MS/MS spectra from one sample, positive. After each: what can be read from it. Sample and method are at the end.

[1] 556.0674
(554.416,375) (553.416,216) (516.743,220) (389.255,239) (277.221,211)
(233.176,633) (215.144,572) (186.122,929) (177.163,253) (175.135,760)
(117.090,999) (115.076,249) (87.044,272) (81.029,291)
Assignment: Small ions: 87.044 C4H7O2+. Retention time: 540 s.

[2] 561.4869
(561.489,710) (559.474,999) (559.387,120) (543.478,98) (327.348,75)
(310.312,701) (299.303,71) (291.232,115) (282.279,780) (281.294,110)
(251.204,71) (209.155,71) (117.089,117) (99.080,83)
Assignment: Ion formula probably C36H65O4+. This scan alone may not settle the call. Retention time: 541 s.

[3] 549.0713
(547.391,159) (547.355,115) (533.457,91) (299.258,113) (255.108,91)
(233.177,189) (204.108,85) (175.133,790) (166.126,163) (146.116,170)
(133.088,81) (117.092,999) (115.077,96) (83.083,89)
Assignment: No annotation. Retention time: 541 s.

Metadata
Organism or sample type: Homo sapiens
Acquired on: maXis
Study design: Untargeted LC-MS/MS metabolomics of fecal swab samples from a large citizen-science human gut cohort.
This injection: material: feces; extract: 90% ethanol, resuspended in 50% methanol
Dataset: AmericanGut3K dataset
